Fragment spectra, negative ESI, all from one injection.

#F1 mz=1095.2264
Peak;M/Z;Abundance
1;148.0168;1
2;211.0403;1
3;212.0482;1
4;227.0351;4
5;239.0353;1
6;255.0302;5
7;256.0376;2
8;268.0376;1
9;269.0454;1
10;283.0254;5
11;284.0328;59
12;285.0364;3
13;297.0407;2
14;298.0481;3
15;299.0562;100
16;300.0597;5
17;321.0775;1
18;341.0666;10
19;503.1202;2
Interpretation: Tentative composition C50H47O28-. CE 27.5.
Peaks:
- m/z 284.0328 C15H8O6-•
- m/z 299.0562 C16H11O6-
- m/z 341.0666 C18H13O7-

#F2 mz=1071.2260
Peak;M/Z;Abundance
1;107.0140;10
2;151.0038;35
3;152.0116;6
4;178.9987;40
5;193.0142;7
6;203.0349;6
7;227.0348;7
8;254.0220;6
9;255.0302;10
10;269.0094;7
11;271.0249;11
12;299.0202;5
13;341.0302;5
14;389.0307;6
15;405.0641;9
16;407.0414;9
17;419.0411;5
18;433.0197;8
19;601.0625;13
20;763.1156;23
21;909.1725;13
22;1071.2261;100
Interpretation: C48H47O28-; most likely C48H48O28 as [M-H]-. No structure assigned. Likely class: Flavonoids. CE 27.5.
Peaks:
- m/z 152.0116 C7H4O4-•
- m/z 193.0142 C9H5O5-
- m/z 203.0349 C11H7O4-
- m/z 227.0348 C13H7O4-
- m/z 341.0302 C17H9O8-
- m/z 407.0414 C21H11O9-
- m/z 601.0625 C30H17O14-
- m/z 763.1156 C36H27O19-
- m/z 909.1725 C42H37O23-
- m/z 1071.2261 C48H47O28- precursor

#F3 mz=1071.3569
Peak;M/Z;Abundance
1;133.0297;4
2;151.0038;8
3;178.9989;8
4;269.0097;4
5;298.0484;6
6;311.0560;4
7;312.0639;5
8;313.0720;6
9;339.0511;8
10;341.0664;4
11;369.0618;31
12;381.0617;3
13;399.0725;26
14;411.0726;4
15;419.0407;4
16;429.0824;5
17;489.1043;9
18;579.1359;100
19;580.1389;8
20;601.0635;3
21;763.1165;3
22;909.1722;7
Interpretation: Tentative composition C48H63O27-. Much of the strong signal is not assigned to this ion. CE 27.5.

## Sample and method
Study organism: Amorpha fruticosa
Acquired on: Q Exactive
Title: Reference metabolome of Amorpha fruticosa, several tissues, redundant spectra removed
